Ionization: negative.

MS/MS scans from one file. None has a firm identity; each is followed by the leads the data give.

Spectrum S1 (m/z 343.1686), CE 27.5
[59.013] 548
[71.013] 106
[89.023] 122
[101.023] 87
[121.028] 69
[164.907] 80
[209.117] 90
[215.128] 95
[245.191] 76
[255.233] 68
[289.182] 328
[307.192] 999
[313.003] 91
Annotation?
Ion formula C18H28ClO4-; adduct and structure open.

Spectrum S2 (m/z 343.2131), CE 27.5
[59.013] 71
[80.026] 37
[81.033] 34
[83.049] 108
[84.021] 32
[163.112] 87 = C11H15O-
[165.128] 57 = C11H17O-
[171.102] 33
[185.118] 29
[191.107] 25
[209.118] 999 = C12H17O3-
[210.122] 62
[211.134] 29
[343.213] 130 = C18H31O6- precursor
Annotation?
[M-H]- of C18H32O6; a weak lead is delta14-10-PhytoF, CCC(O)C=CC1OC(C(O)CCCCCCCC(=O)O)CC1O or something close to it. Likely class: Fatty Acyls.
Structure candidates for C18H32O6 [M-H]-, most likely first: delta14-10-PhytoF, CCC(O)C=CC1OC(C(O)CCCCCCCC(=O)O)CC1O 36% | FA 18:2+4O, CCC(O)C1CC(O)C(C=CC(O)CCCCCCCC(=O)O)O1 6% | delta10-13-PhytoF, CCC1OC(C(O)C=CC(O)CCCCCCCC(=O)O)CC1O 5% | delta14-9-PhytoF, CCC(O)C=CC(O)C1CC(O)C(CCCCCCCC(=O)O)O1 4% | other 49%

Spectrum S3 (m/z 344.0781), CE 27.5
[109.028] 251
[111.008] 159 = C5H3O3-
[125.024] 391 = C6H5O3-
[137.024] 578 = C7H5O3-
[139.003] 173
[149.024] 222 = C8H5O3-
[153.019] 231 = C7H5O4-
[161.024] 174 = C9H5O3-
[176.035] 174 = C9H6NO3-
[179.034] 193 = C9H7O4-
[181.086] 478
[182.090] 795
[326.067] 252 = C17H12NO6- (H2O lost)
[344.076] 999 = C17H14NO7- precursor
Annotation?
Likely formula C17H15NO7 ([M-H]-, ion C17H14NO7-).

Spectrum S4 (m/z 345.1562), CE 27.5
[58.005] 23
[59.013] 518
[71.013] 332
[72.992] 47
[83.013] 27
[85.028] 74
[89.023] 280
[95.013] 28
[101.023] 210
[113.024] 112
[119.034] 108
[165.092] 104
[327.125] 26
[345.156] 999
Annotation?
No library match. Ranked ion formulas (unconfirmed): C17H21N4O4-, score 0.59. Top candidate: [M-H]- of C17H22N4O4. If C17H21N4O4-: main product ions: 165.092 C10H13O2-, 119.034 C4H7O4-.

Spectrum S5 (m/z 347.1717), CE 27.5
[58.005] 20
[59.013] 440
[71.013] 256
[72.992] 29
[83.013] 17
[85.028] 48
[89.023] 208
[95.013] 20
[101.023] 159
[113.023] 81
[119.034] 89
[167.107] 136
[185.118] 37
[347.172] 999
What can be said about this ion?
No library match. Ranked ion formulas (unconfirmed): C17H23N4O4-, score 0.13.

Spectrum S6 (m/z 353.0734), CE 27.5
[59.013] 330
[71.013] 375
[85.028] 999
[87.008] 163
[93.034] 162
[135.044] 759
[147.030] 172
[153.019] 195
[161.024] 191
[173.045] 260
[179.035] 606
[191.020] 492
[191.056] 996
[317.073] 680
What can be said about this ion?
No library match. No formula scored well. By mass alone: 147.030 C5H7O5-.

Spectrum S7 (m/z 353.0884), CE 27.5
[59.013] 135
[71.013] 44
[83.013] 21
[89.023] 53
[117.018] 999 = C4H5O4-
[117.055] 21
[119.049] 380 = C8H7O-
[145.029] 33
[163.039] 313 = C9H7O3-
[189.040] 41 = C7H9O6-
[207.051] 590 = C7H11O7-
[208.054] 23
[235.061] 44 = C12H11O5-
[291.088] 30
What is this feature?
Ion formula probably C16H17O9-.
Structure candidates for C16H18O9 [M-H]-, most likely first: O=C(C=Cc1ccc(O)cc1)OC1C(O)C(O)CC(O)(C(=O)O)C1O 14% | O=C(C=Cc1ccc(O)cc1)OC1CC(O)(C(=O)O)C(O)C(O)C1O 5% | COC(=O)C1OC(Oc2ccc(C=CC(=O)O)cc2)C(O)C(O)C1O 4% | other 77%

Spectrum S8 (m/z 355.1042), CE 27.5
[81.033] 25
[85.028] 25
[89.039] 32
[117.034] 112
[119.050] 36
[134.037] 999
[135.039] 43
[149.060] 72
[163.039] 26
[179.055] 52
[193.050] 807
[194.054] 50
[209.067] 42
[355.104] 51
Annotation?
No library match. Ranked ion formulas (unconfirmed): C17H15N4O5-, score 0.25.

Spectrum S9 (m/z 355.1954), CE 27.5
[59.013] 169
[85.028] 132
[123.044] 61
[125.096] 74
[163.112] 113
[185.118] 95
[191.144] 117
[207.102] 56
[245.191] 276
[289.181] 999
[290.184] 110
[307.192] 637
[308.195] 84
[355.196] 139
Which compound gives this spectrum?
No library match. Ranked ion formulas (unconfirmed): C19H31O4S-, score 0.09. Neutral losses: CH4S to 307.192.

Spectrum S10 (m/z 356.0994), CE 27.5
[59.013] 19
[85.028] 15
[106.065] 999
[107.069] 35
[113.024] 19
[118.065] 29
[150.055] 824 = C8H8NO2-
[151.059] 38
[164.071] 129 = C9H10NO2-
[192.066] 94 = C10H10NO3-
[194.046] 135 = C9H8NO4-
[236.056] 18
[296.078] 20
[356.099] 79 = C15H18NO9- precursor
Best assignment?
Likely formula C15H19NO9 ([M-H]-, ion C15H18NO9-). Likely class: Pyridines and derivatives.

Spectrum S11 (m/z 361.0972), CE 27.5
[57.033] 41
[59.013] 72
[71.013] 40
[83.049] 36
[87.008] 50
[96.959] 541
[123.081] 109 = C8H11O-
[171.117] 138 = C13H15-
[189.129] 53 = C13H17O-
[201.129] 62 = C14H17O-
[207.139] 33 = C13H19O2-
[237.150] 153 = C14H21O3-
[281.140] 230 = C15H21O5- (SO3 lost)
[361.097] 999 = C15H21O8S- precursor
Identity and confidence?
Likely formula C15H22O8S ([M-H]-, ion C15H21O8S-).

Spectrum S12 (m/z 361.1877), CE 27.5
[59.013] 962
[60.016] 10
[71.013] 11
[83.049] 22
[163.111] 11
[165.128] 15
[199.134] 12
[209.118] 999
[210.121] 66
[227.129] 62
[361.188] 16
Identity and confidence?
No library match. Ranked ion formulas (unconfirmed): C18H25N4O4-, score 0.80. Top candidate: [M-H]- of C18H26N4O4. If C18H25N4O4-: peaks explained: 227.129 C12H19O4-, 209.118 C12H17O3-.

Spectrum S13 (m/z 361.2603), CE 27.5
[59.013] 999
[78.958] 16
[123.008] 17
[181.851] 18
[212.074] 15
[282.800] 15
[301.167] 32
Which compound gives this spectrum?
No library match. Ranked ion formulas (unconfirmed): C20H33N4O2-, score 0.21.

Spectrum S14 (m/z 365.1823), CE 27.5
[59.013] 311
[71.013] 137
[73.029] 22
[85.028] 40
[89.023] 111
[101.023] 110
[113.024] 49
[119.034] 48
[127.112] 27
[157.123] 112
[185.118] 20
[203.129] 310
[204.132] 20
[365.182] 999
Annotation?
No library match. Ranked ion formulas (unconfirmed): C17H25N4O5-, score 0.25.

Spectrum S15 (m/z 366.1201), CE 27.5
[59.013] 52
[85.028] 21
[93.034] 22
[134.037] 20
[144.045] 999 = C9H6NO-
[145.048] 51
[173.045] 66 = C7H9O5-
[191.056] 11
[193.050] 13
[306.099] 74 = C15H16NO6- (C2H4O2 lost)
What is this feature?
Likely formula C15H17NO6 ([M+CH3COO]-, ion C17H20NO8-).

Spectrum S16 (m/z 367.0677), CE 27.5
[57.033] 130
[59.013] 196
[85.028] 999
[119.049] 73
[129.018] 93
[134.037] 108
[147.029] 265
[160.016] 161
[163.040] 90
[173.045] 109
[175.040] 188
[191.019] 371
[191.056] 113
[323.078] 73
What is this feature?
Likely formula C16H16O10 ([M-H]-, ion C16H15O10-).

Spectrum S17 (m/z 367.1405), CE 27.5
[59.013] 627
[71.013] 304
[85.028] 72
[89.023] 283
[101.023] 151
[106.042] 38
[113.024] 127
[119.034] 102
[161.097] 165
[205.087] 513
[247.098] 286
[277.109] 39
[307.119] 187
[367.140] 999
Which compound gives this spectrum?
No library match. Ranked ion formulas (unconfirmed): C19H19N4O4-, score 0.64. Top candidate: [M-H]- of C19H20N4O4. If C19H19N4O4-: peaks explained: 307.119 C17H15N4O2-, 277.109 C16H13N4O-, 247.098 C14H15O4-, 205.087 C12H13O3-, 161.097 C11H13O-, 119.034 C4H7O4-, 113.024 C5H5O3-, 106.042 C5H4N3-. Neutral losses: C2H4O2 to 307.119.

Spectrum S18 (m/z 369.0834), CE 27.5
[59.013] 175
[71.013] 57
[83.013] 34
[85.028] 64
[89.023] 67
[109.029] 138 = C6H5O2-
[117.018] 999 = C4H5O4-
[119.050] 33
[135.044] 160 = C8H7O2-
[161.024] 34
[163.040] 40 = C9H7O3-
[179.035] 111 = C9H7O4-
[189.040] 43 = C7H9O6-
[207.051] 909 = C7H11O7-
Identity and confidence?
Likely formula C16H18O10 ([M-H]-, ion C16H17O10-).
Structure candidates for C16H18O10 [M-H]-, most likely first: O=C(C=Cc1ccc(O)c(O)c1)OC1CC(O)(C(=O)O)C(O)C(O)C1O 10% | O=C(C=Cc1ccc(O)c(O)c1)OC1(O)CC(O)(C(=O)O)CC(O)C1O 6% | O=C(C=Cc1ccc(O)c(O)c1)OC1C(C(=O)O)OC(CO)C(O)C1O 3% | other 81%

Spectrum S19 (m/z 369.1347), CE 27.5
[59.013] 89
[83.013] 57
[97.028] 75
[109.029] 357
[123.044] 189 = C7H7O2-
[149.024] 85 = C8H5O3-
[151.039] 101 = C8H7O3-
[161.060] 72 = C10H9O2-
[203.071] 61 = C12H11O3-
[205.051] 120 = C11H9O4-
[205.087] 95 = C12H13O3-
[247.062] 68 = C13H11O5-
[325.145] 102 = C20H21O4- (CO2 lost)
[369.135] 999 = C21H21O6- precursor
Which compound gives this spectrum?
Likely formula C21H22O6 ([M-H]-, ion C21H21O6-). Likely class: Flavonoids.

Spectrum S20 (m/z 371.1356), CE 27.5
[59.013] 16
[81.033] 38
[123.081] 21
[125.024] 48 = C6H5O3-
[125.060] 44 = C7H9O2-
[147.081] 10
[149.045] 13
[151.003] 14
[165.092] 220 = C10H13O2-
[166.095] 13
[191.071] 18
[209.082] 999 = C11H13O4-
[210.085] 54
[371.137] 12 = C17H23O9- precursor
What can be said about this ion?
[M-H]- of C17H24O9; a weak lead is 1-[(3-methylbutanoyl)phloroglucinyl]-glucopyranoside, CC(C)CC(=O)c1c(O)cc(O)cc1OC1OC(CO)C(O)C(O)C1O or something close to it. Likely class: Organooxygen compounds.
Structure candidates for C17H24O9 [M-H]-, most likely first: 1-[(pentanoyl)-phloroglucinyl]-glucopyranoside, CCCCC(=O)c1c(O)cc(O)cc1OC1OC(CO)C(O)C(O)C1O 6% | 1-[(3-methylbutanoyl)phloroglucinyl]-glucopyranoside, CC(C)CC(=O)c1c(O)cc(O)cc1OC1OC(CO)C(O)C(O)C1O 4% | other 90%

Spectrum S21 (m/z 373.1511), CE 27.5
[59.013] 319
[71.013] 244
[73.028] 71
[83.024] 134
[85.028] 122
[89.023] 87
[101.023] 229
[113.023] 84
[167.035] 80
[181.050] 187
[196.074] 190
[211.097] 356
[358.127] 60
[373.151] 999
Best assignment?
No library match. Ranked ion formulas (unconfirmed): C18H21N4O5-, score 0.41.

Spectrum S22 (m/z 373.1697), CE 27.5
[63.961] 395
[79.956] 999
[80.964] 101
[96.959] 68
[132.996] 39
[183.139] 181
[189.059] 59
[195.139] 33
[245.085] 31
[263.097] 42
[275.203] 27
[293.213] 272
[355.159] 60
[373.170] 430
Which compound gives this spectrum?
Likely formula C18H30O6S ([M-H]-, ion C18H29O6S-).

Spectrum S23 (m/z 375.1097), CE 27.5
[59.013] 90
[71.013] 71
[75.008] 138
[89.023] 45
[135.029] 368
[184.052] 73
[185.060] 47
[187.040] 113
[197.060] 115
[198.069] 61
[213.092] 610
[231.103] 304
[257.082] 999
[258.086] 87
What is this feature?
Ion formula probably C20H15N4O4-.

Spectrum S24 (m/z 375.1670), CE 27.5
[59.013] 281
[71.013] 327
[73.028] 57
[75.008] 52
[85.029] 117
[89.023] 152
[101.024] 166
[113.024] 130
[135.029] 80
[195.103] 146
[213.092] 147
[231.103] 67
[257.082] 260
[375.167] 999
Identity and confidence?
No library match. Ranked ion formulas (unconfirmed): C18H23N4O5-, score 0.45.

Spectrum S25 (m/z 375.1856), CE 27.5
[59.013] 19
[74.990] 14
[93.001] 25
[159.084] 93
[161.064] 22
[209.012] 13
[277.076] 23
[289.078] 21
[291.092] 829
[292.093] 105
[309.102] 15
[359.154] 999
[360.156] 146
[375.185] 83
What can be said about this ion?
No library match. Ranked ion formulas (unconfirmed): C19H27N4O2S-, score 0.67. Top candidate: [M-H]- of C19H28N4O2S. If C19H27N4O2S-: fragments: 359.154 C18H23N4O2S-, 291.092 C13H15N4O2S-, 159.084 C8H15OS-.

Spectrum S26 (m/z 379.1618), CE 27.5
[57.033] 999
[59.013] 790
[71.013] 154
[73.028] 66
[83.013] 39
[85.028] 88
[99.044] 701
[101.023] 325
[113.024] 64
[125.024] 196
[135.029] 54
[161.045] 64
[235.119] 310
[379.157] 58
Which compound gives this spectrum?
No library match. Ranked ion formulas (unconfirmed): C17H23N4O6-, score 0.36.

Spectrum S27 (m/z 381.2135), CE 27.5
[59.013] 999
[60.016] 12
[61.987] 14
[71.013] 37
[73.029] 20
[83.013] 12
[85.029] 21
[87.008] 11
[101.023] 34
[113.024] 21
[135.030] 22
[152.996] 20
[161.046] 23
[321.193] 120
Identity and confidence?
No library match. Ranked ion formulas (unconfirmed): C18H29N4O5-, score 0.30. Neutral losses: C2H4O2 to 321.193.

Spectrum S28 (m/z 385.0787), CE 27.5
[57.033] 117
[59.013] 114
[85.028] 999
[135.044] 119 = C8H7O2-
[147.029] 134 = C5H7O5-
[149.024] 405 = C8H5O3-
[164.047] 301 = C9H8O3-•
[173.009] 117 = C6H5O6-
[179.071] 118 = C10H11O3-
[191.019] 704 = C6H7O7-
[193.014] 173 = C9H5O5-
[208.037] 331 = C10H8O5-•
[223.045] 354
[223.062] 849 = C11H11O5-
Best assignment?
Ion formula C16H17O11-; adduct and structure open. Likely class: Organooxygen compounds.

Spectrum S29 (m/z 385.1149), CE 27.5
[57.033] 113
[59.013] 144
[85.028] 855
[93.034] 344
[135.045] 137 = C8H7O2-
[137.024] 523 = C7H5O3-
[149.024] 438 = C8H5O3-
[164.047] 377 = C9H8O3-•
[179.071] 120 = C10H11O3-
[191.019] 596 = C6H7O7-
[193.014] 213 = C9H5O5-
[208.038] 475 = C10H8O5-•
[223.045] 241
[223.061] 999 = C11H11O5-
What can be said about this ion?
[M-H]- of C17H22O10; a weak lead is Sinapoylhexoside, COc1cc(C=CC(=O)OC2OC(CO)C(O)C(O)C2O)cc(OC)c1O or something close to it.
